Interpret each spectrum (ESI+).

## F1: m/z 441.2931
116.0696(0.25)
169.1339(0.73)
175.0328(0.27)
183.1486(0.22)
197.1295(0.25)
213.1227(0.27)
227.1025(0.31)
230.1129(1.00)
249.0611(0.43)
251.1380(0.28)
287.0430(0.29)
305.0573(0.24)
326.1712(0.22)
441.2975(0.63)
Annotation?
By mass alone: 116.0696 C5H10NO2+. RT = 1.6 min

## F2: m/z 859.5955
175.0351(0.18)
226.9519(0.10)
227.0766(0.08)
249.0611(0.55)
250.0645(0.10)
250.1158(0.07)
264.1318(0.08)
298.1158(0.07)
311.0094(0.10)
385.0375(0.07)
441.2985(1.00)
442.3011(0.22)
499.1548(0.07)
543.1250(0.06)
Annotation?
Ion formula probably C52H84NaO8+. This scan alone may not settle the call. (p = 0.82). RT = 1.6 min.
Peak assignments: 249.0611 C9H13O8+; 227.0766 C7H15O8+; 175.0351 C8H8NaO3+
Ranked candidates for C26H42O4 [2M+Na]+: Diisononyl phthalate, CC(C)CCCCCCOC(=O)c1ccccc1C(=O)OCCCCCCC(C)C 18%; bis(2,4-dimethylheptyl) benzene-1,2-dicarboxylate, CCCC(C)CC(C)COC(=O)c1ccccc1C(=O)OCC(C)CC(C)CCC 7%; Bis(3,5,5-trimethylhexyl) phthalate, CC(CCOC(=O)c1ccccc1C(=O)OCCC(C)CC(C)(C)C)CC(C)(C)C 6%; Dinonyl phthalate, CCCCCCCCCOC(=O)c1ccccc1C(=O)OCCCCCCCCC 4%; bis(2,6-dimethylheptyl) benzene-1,2-dicarboxylate, CC(C)CCCC(C)COC(=O)c1ccccc1C(=O)OCC(C)CCCC(C)C 3%; none of these 62%

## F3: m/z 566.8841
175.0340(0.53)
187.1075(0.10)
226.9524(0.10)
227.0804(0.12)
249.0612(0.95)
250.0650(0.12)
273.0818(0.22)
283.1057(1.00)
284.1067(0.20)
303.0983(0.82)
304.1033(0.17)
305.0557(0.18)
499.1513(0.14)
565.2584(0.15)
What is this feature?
Likely inorganic or metal-containing ion. This scan alone may not settle the call. (p = 0.57). RT = 1.6 min

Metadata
Source: Photorhabdus or Xenorhabdus
Acquired on: impact
Preparation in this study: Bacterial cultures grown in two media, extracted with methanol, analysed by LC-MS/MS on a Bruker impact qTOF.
Extract: methanol
Material: bacterial culture extract
Method: Bruker impact qTOF LC-MS/MS
Dataset: PhotoXeno Thai screen
